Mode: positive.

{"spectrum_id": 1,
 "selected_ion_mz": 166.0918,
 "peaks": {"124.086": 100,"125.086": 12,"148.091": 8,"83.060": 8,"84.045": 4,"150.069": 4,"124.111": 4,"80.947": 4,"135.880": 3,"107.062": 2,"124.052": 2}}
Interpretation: No confident match or formula. RT 583 s.

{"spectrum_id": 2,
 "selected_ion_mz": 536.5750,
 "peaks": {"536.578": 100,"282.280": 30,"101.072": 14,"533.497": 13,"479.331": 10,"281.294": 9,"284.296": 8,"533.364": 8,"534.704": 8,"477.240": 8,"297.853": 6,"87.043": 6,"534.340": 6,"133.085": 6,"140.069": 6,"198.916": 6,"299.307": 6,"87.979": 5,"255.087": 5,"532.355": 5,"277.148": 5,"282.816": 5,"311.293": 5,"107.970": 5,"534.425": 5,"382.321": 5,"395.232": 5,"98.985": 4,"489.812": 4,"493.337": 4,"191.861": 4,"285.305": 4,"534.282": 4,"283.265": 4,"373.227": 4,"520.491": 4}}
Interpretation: Best ion formula, uncertain: C36H74NO+. This scan alone may not settle the call. RT 586 s.

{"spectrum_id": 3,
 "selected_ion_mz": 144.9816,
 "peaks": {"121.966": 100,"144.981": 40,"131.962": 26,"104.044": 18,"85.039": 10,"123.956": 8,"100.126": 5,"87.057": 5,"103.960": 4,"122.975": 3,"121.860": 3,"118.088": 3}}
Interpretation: Reads as inorganic or metal-containing ion. RT 579 s.

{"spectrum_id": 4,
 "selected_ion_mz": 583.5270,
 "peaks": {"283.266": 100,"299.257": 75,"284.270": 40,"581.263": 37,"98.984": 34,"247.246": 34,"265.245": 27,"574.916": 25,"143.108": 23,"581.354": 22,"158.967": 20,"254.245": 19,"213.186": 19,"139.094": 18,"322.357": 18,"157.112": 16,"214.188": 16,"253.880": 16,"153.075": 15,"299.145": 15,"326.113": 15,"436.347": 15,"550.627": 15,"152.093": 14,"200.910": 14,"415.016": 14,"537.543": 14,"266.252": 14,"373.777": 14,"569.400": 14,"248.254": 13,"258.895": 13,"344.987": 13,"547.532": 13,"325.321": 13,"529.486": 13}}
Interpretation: The ion is C36H71O5+. This scan alone may not settle the call. Some main peaks are unassigned, so the spectrum may be mixed. RT 573 s.

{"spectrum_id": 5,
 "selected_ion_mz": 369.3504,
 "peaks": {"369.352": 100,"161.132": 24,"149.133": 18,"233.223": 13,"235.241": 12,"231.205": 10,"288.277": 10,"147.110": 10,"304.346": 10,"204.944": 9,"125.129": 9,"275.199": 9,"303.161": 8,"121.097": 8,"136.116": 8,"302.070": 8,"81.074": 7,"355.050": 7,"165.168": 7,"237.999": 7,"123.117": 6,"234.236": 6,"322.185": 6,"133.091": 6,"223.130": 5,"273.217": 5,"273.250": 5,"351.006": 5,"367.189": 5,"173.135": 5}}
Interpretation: The ion is C27H45+. This scan alone may not settle the call. RT 581 s.

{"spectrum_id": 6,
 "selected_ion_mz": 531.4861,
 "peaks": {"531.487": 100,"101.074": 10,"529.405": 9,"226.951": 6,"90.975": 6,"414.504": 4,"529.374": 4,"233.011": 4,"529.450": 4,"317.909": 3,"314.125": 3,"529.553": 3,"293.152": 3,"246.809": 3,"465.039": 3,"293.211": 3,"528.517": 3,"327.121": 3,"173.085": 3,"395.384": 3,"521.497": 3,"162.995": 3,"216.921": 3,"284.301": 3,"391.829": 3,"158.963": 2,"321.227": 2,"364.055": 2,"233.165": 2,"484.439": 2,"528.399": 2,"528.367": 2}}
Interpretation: Best ion formula, uncertain: C32H64N2NaO2+. This ion alone may not settle the call. RT 585 s.

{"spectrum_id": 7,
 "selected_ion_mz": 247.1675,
 "peaks": {"124.087": [100, "C6H10N3+"],"165.117": 21,"148.087": [9, "C8H10N3+ (C4H9N3 lost)"],"125.088": 6,"166.125": 6,"206.139": [6, "C10H16N5+ (C2H3N lost)"],"80.947": 5,"149.088": 4,"137.059": 4,"189.112": 3}}
Interpretation: Best ion formula, uncertain: C12H19N6+. RT 594 s.

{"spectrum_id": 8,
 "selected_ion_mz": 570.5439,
 "peaks": {"570.546": [100, "precursor"],"552.537": [33, "C35H70NO3+ (H2O lost)"],"284.295": [16, "C18H38NO+"],"553.532": 11,"285.302": 6,"266.285": [6, "C18H36N+"],"551.496": 6,"454.870": 5,"219.205": 5,"534.513": 4,"282.281": 4,"286.278": 4,"254.285": [3, "C17H36N+"],"567.343": 3,"139.148": [3, "C10H19+"],"251.252": 3,"403.894": 3,"87.047": 3,"232.063": 3,"241.208": 3,"568.561": 3,"568.430": 3,"147.013": 3,"152.149": 3,"267.288": 3,"300.294": 3,"535.532": 3,"458.338": 3,"468.002": 3,"137.007": 2,"328.308": 2,"268.259": 2,"233.172": 2,"326.316": 2,"516.502": 2,"83.086": [2, "C6H11+"]}}
Interpretation: Likely formula C35H71NO4 ([M+H]+, ion C35H72NO4+). Likely class: Sphingolipids. RT 575 s.

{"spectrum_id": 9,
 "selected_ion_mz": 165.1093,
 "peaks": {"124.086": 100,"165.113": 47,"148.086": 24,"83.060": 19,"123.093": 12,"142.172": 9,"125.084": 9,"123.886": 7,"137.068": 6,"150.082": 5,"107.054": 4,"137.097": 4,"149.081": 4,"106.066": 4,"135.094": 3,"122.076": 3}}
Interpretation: Fragments with one fitting formula: 83.060 C4H7N2+. RT 588 s.

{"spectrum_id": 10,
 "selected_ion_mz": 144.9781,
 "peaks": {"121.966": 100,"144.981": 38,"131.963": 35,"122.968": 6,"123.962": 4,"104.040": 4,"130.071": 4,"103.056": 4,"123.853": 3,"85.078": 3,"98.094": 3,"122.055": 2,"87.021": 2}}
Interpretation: Reads as inorganic or metal-containing ion. RT 585 s.

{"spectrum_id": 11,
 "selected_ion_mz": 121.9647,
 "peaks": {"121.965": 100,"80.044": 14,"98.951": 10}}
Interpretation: Reads as inorganic or metal-containing ion. This scan alone may not settle the call. RT 591 s.

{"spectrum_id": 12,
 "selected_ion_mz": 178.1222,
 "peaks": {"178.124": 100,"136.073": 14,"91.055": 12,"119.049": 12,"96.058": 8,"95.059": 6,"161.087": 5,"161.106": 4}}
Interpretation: The ion is C11H16NO+. RT 574 s.

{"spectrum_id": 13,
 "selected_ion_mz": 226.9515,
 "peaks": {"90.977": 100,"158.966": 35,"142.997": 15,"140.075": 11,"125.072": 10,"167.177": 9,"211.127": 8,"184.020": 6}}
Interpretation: Probably not a sample metabolite as such: salt cluster ion, C3HO4F3Na3+. This scan alone may not settle the call. RT 587 s.

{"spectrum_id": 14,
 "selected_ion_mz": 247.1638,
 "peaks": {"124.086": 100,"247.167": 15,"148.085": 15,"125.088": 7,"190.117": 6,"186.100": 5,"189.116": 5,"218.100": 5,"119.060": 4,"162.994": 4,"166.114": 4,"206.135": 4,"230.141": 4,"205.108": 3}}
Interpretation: Best ion formula, uncertain: C11H23N2O4+. This scan alone may not settle the call. Some main peaks are unassigned, so the spectrum may be mixed. RT 577 s.

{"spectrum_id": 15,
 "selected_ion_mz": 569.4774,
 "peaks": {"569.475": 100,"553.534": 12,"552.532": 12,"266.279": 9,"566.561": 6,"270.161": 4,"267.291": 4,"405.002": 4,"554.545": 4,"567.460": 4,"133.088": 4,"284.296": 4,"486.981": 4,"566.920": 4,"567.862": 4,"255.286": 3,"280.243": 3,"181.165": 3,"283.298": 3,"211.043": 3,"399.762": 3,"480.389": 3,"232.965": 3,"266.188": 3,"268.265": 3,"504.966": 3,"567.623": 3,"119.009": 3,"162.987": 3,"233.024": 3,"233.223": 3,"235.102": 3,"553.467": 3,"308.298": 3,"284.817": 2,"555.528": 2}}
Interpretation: Best ion formula, uncertain: C34H65O6+. This ion alone may not settle the call. RT 579 s.

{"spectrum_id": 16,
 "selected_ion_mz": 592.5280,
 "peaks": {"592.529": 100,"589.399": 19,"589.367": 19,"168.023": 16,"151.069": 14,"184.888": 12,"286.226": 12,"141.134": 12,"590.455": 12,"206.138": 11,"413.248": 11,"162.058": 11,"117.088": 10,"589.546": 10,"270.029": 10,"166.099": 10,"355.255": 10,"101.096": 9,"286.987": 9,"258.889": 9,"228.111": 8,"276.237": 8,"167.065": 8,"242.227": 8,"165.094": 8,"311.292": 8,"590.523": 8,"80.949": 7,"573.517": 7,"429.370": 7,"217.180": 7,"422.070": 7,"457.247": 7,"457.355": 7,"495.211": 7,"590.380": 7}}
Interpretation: Best ion formula, uncertain: C37H70NO4+. This scan alone may not settle the call. RT 583 s.

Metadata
Sample origin: Homo sapiens
Acquired on: maXis impact HD
This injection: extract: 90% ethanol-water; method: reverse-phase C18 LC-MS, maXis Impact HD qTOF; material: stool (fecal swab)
Data set: American Gut Phase 1 - Metabolomics
